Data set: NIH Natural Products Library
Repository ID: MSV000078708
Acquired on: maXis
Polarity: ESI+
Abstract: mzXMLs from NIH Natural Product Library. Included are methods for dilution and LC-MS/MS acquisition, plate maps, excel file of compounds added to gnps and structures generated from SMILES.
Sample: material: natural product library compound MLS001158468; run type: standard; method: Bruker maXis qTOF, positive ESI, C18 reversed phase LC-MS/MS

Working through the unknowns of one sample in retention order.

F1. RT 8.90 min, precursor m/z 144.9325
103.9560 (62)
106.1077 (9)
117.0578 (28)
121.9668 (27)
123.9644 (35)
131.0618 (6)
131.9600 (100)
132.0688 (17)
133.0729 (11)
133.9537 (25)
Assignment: Reads as inorganic or metal-containing ion. Estimated probability 0.80.

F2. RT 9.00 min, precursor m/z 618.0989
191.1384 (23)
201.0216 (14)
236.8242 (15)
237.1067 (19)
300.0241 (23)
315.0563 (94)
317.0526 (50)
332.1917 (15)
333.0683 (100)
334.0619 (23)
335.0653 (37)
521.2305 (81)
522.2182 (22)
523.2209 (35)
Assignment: Ion formula probably C29H27Cl3N3O6+. A better scan would help confirm this. Estimated probability 0.70.
Candidates for C29H26Cl3N3O6 [M+H]+, with the chance of each: CC(C)(O)c1onc(-c2c(Cl)cccc2Cl)c1COc1ccc(C2(O)CCN(c3ccc(C(=O)O)cn3)C2)c(Cl)c1, p=13% | CC(C)(O)c1onc(-c2cccc(Cl)c2Cl)c1COc1ccc(C2(O)CCN(c3ccc(C(=O)O)cn3)C2)c(Cl)c1, p=11% | none of these, p=76%
Annotated peaks: 191.1384 C8H19N2O3+

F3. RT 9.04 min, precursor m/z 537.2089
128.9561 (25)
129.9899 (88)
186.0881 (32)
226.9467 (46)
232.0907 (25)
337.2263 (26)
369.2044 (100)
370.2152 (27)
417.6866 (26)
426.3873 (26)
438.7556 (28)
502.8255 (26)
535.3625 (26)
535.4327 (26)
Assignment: Ion formula probably C28H34NaO9+. Estimated probability 0.68.

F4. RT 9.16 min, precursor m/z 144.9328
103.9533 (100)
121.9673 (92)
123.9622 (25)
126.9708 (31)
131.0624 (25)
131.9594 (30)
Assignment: Reads as inorganic or metal-containing ion. Estimated probability 0.80.

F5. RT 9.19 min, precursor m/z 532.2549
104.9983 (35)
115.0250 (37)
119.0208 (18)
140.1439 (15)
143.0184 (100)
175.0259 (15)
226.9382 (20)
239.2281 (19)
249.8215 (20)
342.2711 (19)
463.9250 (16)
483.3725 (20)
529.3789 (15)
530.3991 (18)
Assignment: By mass alone: 140.1439 C9H18N+. No confident formula. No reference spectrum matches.
